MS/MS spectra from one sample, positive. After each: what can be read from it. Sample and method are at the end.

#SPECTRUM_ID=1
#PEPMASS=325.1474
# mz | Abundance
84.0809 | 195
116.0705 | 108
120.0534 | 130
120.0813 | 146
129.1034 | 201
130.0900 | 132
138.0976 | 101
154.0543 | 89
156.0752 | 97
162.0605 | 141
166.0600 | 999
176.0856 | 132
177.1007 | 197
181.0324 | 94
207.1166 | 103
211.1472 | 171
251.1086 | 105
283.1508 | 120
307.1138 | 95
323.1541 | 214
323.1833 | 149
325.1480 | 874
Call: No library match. Formula: undetermined. Low-mass fragments fit 120.0813 C8H10N+, 116.0705 C5H10NO2+, 84.0809 C5H10N+. Commonly read as 84.0809 (lysine or pipecolate immonium), though other structures fit. RT = 118 s

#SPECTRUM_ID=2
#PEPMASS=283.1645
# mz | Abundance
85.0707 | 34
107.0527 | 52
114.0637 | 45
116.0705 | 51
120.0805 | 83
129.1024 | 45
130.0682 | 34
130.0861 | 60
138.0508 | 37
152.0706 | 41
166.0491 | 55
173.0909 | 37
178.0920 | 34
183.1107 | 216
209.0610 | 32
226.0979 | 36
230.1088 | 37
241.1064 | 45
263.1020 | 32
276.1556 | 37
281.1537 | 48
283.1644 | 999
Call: Best ion formula, uncertain: C14H23N2O4+. This ion alone may not settle the call. RT = 120 s

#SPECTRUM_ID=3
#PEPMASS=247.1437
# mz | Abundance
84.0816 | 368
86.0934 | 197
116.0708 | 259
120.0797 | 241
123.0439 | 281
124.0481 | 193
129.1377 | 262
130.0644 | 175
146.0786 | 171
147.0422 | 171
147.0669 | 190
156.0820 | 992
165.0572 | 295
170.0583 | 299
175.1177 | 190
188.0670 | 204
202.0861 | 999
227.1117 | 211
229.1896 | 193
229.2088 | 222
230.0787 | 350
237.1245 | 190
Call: Best ion formula, uncertain: C14H19N2O2+. RT = 124 s

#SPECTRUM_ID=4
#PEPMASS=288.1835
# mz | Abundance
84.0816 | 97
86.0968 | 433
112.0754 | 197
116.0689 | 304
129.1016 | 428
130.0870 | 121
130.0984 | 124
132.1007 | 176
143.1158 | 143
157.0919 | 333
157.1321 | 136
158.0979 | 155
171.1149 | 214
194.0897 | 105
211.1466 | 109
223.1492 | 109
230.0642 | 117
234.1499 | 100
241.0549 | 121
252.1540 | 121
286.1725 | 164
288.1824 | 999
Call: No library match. Formula: undetermined. Low-mass fragments fit 86.0968 C5H12N+, 84.0816 C5H10N+. Commonly read as 86.0968 (leucine or isoleucine immonium), 84.0816 (lysine or pipecolate immonium), though other structures fit. RT = 133 s

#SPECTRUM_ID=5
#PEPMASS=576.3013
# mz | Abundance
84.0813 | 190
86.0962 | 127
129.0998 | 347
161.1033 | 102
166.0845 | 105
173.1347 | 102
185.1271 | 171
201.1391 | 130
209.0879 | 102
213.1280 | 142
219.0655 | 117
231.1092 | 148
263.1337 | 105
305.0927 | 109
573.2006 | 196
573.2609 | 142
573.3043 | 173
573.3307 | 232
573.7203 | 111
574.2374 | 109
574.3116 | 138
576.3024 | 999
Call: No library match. Formula: undetermined. Low-mass fragments fit 86.0962 C5H12N+, 84.0813 C5H10N+. Commonly read as 86.0962 (leucine or isoleucine immonium), 84.0813 (lysine or pipecolate immonium), though other structures fit. RT = 134 s

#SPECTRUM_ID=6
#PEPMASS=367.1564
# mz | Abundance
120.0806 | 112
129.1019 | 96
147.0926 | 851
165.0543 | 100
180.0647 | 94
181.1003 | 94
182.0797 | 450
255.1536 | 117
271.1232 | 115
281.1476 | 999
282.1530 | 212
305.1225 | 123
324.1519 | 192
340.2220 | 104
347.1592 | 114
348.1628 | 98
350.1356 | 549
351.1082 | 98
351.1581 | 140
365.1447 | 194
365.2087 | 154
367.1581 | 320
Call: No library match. Formula: undetermined. Losses from the precursor: HNCO to 324.1519. Low-mass fragments fit 120.0806 C8H10N+. RT = 136 s

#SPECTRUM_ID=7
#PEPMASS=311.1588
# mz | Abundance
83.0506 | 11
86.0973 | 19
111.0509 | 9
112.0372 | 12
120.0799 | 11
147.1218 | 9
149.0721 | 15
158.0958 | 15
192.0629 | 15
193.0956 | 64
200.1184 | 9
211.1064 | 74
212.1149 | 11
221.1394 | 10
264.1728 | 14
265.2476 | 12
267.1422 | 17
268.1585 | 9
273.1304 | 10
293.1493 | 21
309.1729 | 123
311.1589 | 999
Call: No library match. Formula: undetermined. Losses from the precursor: H2O to 293.1493. Low-mass fragments fit 158.0958 C11H12N+, 120.0799 C8H10N+, 86.0973 C5H12N+. Commonly read as 86.0973 (leucine or isoleucine immonium), though other structures fit. RT = 137 s

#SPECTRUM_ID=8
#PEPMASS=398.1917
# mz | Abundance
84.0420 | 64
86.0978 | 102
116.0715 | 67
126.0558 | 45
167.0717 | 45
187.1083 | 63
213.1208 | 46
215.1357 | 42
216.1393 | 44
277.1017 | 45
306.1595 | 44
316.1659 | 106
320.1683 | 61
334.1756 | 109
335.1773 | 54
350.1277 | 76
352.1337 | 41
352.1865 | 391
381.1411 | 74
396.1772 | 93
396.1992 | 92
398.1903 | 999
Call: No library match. Formula: undetermined. Losses from the precursor: CH2O2 to 352.1865, CH2O2 + H2O to 334.1756. Low-mass fragments fit 126.0558 C6H8NO2+, 116.0715 C5H10NO2+. RT = 138 s

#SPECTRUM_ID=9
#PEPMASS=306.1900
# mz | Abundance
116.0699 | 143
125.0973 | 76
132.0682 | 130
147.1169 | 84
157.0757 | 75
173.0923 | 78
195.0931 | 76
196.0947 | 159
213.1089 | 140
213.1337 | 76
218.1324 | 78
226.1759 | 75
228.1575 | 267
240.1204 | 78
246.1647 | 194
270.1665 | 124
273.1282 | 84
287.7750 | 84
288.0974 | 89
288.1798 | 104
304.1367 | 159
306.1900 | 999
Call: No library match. Formula: undetermined. Losses from the precursor: H2O to 288.1798. Low-mass fragments fit 157.0757 C10H9N2+, 147.1169 C11H15+, 116.0699 C5H10NO2+. RT = 138 s

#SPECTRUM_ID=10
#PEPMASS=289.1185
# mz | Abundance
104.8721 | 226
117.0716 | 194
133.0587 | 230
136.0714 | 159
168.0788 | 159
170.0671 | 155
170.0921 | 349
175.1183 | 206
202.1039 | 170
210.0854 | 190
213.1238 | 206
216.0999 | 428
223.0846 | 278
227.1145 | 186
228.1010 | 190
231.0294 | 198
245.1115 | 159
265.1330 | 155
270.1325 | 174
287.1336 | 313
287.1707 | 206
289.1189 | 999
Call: Best ion formula, uncertain: C15H17N2O4+. RT = 144 s

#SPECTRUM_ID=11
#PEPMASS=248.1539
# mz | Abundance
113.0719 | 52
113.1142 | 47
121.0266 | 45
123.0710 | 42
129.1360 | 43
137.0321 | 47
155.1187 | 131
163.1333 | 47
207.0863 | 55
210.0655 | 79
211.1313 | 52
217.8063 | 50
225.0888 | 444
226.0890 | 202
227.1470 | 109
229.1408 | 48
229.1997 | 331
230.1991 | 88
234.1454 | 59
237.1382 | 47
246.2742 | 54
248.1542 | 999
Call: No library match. Formula: undetermined. Low-mass fragments fit 155.1187 C8H15N2O+. RT = 149 s

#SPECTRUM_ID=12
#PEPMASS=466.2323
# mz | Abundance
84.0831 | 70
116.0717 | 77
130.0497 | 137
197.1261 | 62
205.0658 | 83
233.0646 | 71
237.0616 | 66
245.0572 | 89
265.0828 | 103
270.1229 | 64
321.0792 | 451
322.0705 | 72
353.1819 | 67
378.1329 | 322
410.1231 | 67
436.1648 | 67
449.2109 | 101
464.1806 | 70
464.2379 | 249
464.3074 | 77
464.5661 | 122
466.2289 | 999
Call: Best ion formula, uncertain: C26H32N3O5+. RT = 153 s

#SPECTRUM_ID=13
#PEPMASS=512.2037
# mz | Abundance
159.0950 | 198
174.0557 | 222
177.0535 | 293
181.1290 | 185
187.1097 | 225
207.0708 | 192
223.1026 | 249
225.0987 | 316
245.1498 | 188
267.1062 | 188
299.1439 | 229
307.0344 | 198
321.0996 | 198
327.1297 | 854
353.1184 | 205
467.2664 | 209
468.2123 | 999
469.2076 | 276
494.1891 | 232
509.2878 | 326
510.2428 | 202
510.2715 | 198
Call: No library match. Formula: undetermined. Losses from the precursor: CO2 to 468.2123. RT = 172 s

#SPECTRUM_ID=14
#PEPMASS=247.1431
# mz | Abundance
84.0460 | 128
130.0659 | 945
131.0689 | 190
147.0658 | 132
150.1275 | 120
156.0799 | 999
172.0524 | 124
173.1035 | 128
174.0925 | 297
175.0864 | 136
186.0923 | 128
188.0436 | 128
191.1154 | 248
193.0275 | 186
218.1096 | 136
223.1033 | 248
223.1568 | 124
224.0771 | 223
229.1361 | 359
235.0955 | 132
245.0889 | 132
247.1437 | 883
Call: Best ion formula, uncertain: C14H19N2O2+. RT = 190 s

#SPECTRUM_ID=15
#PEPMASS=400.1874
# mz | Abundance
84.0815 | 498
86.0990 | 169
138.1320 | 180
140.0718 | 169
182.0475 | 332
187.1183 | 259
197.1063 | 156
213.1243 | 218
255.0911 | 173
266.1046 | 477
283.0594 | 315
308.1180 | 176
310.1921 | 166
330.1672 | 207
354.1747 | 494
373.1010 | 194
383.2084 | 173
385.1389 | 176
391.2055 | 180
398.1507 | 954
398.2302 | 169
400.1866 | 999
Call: Best ion formula, uncertain: C24H27NNaO3+. RT = 196 s

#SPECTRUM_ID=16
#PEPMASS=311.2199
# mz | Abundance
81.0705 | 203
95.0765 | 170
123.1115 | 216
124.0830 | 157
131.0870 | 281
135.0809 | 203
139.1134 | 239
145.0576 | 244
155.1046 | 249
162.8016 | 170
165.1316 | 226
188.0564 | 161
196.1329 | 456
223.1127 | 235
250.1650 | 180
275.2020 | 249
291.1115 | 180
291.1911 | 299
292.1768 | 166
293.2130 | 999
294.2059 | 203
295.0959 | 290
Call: Best ion formula, uncertain: C18H31O4+. This scan alone may not settle the call. Much of the strong signal is not assigned to this ion. RT = 225 s

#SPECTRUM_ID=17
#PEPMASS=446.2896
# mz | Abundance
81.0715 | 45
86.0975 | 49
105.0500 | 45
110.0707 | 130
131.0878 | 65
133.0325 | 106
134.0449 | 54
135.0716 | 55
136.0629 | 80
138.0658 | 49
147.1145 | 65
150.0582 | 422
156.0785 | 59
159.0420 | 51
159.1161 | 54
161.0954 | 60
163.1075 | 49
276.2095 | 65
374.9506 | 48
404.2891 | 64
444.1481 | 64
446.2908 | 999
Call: Best ion formula, uncertain: C26H40NO5+. This scan alone may not settle the call. RT = 256 s

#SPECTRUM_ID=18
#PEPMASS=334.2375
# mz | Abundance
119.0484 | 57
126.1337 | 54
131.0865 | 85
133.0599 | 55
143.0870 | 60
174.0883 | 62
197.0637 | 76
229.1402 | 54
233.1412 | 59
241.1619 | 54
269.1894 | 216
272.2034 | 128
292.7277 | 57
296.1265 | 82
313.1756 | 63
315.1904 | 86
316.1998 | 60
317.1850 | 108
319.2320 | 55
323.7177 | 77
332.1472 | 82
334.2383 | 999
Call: The ion is C20H32NO3+. RT = 257 s

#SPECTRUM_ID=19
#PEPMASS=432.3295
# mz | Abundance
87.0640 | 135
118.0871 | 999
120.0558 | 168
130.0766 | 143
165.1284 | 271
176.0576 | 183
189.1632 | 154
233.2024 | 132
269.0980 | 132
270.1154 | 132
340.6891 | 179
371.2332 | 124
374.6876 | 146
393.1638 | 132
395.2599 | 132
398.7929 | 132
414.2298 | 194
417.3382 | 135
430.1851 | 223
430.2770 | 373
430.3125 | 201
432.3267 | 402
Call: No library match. Formula: undetermined. Low-mass fragments fit 118.0871 C5H12NO2+. RT = 262 s

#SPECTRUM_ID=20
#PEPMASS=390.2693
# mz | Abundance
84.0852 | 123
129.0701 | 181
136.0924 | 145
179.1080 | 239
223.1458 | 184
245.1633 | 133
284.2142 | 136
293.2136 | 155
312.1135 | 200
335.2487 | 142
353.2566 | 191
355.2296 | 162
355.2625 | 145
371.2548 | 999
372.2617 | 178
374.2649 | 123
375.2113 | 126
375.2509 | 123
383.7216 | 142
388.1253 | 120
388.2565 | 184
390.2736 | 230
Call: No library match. Formula: undetermined. Low-mass fragments fit 129.0701 C10H9+. RT = 284 s

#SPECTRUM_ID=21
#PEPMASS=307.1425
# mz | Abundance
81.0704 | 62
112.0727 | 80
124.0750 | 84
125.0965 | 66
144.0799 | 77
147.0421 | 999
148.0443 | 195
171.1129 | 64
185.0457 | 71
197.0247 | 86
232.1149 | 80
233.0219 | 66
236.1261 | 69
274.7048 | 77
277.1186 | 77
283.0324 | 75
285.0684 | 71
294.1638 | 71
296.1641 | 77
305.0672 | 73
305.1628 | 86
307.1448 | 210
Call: Best ion formula, uncertain: C19H19N2O2+. Much of the strong signal is not assigned to this ion. RT = 290 s

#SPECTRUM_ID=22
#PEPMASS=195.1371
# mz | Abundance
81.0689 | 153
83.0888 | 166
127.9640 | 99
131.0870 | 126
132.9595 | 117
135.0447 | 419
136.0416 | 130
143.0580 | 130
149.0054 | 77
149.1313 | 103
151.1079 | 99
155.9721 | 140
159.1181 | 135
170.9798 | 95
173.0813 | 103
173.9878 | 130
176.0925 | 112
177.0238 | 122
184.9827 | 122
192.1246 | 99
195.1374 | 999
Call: Best ion formula, uncertain: C12H19O2+. RT = 297 s

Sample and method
Organism: Mus musculus
Acquired on: maXis
Preparation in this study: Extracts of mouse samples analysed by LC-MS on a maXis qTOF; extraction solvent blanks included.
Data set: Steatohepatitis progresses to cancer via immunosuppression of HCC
